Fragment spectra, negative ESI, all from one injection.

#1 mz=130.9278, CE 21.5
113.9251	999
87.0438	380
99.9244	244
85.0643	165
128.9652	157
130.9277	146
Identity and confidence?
Reads as inorganic or metal-containing ion. The spectrum may be mixed. Observed at 21.7 min.

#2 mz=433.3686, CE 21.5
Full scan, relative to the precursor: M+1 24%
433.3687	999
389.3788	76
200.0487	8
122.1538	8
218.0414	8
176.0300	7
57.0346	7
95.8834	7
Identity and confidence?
Tentative composition C28H49O3-. Observed at 21.6 min.
Assigned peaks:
- 57.0346 C3H5O-
- 389.3788 C27H49O- (loss of CO2)
- 433.3687 C28H49O3- (precursor)

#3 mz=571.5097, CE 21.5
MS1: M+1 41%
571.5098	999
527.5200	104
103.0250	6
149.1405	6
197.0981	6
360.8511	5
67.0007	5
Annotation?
Tentative composition C38H67O3-. Observed at 21.6 min.
Assigned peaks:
- 527.5200 C37H67O- (loss of CO2)
- 571.5098 C38H67O3- (precursor)

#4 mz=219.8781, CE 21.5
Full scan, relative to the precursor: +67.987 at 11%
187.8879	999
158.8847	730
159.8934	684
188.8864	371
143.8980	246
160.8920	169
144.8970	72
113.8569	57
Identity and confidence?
Reads as inorganic or metal-containing ion. Observed at 21.6 min.

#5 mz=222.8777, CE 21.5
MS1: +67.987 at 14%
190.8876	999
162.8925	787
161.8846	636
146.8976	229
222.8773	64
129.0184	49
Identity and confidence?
Reads as inorganic or metal-containing ion. Observed at 21.6 min.

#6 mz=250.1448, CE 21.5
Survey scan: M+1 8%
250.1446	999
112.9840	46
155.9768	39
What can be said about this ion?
Reads as inorganic or metal-containing ion. A better scan would help confirm this. Observed at 21.6 min.

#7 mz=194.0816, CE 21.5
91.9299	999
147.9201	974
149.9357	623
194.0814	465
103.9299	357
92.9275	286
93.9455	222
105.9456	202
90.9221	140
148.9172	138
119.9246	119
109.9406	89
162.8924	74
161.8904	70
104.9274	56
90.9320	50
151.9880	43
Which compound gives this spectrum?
Reads as inorganic or metal-containing ion. The spectrum may be mixed. Observed at 21.6 min.

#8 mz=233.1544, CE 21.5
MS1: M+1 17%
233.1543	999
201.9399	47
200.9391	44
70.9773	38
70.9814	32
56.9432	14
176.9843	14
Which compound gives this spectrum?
Reads as inorganic or metal-containing ion. A better scan would help confirm this. Observed at 21.6 min.

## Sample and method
Species: Solanum lycopersicum
Mass spectrometer: Thermo Q Exactive Plus Orbitrap
Strain: Moneymaker
Method: C30 reversed phase, negative mode
Extract: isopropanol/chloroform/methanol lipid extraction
Material: roots
Treatment: hypoxia (48 h waterlogging)
Run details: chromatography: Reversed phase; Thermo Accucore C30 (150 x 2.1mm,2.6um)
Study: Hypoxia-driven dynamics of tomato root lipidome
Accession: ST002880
